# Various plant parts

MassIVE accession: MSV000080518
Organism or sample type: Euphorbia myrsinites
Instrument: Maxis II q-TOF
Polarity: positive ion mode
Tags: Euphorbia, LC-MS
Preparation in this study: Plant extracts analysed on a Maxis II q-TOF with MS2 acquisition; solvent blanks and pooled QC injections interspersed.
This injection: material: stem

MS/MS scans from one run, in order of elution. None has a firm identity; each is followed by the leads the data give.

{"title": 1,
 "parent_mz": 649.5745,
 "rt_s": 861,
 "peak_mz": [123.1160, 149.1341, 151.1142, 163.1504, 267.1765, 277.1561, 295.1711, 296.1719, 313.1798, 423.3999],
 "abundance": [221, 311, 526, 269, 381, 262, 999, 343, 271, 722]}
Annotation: Best ion formula, uncertain: C41H77O5+. Much of the strong signal is not assigned to this ion.

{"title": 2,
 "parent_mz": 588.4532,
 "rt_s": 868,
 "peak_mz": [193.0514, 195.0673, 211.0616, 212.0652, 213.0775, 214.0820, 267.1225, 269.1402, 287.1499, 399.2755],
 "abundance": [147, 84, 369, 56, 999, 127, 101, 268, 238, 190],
 "label": ["", "", "C10H11O5+", "", "", "", "C14H19O5+", "", "C14H23O6+", "C22H39O6+"]}
Annotation: Best ion formula, uncertain: C32H62NO8+. (p = 0.77)

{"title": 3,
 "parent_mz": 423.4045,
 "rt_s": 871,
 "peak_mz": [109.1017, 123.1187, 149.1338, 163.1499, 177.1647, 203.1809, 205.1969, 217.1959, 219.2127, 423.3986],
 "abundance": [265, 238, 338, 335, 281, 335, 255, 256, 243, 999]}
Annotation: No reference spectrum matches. No confident formula. Low-mass fragments fit 149.1338 C11H17+, 109.1017 C8H13+.

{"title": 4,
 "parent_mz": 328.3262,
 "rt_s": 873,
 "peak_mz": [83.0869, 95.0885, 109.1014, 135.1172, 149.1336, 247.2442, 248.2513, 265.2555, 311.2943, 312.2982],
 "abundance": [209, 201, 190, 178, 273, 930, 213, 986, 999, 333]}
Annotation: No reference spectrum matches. No confident formula. Low-mass fragments fit 83.0869 C6H11+.

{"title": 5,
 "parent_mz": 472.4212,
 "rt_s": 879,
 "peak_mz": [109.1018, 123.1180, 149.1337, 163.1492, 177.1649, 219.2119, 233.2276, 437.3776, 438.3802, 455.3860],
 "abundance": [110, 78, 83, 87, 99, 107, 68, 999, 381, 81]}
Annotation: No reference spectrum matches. No confident formula. Low-mass fragments fit 163.1492 C12H19+, 149.1337 C11H17+, 123.1180 C9H15+, 109.1018 C8H13+.

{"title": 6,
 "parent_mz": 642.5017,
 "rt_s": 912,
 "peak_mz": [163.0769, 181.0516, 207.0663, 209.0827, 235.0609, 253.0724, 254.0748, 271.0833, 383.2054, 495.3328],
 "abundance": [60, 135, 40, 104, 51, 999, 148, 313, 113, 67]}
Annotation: Best ion formula, uncertain: C36H68NO8+. A better scan would help confirm this.

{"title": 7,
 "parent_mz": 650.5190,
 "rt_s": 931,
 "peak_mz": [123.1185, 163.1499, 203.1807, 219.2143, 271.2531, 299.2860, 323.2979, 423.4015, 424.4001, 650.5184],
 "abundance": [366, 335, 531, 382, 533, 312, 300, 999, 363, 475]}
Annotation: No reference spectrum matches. No confident formula.

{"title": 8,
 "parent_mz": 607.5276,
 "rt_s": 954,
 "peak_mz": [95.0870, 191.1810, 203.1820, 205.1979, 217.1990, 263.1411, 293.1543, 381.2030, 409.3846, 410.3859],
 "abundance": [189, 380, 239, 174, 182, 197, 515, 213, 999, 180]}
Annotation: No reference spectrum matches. No confident formula. Low-mass fragments fit 95.0870 C7H11+.
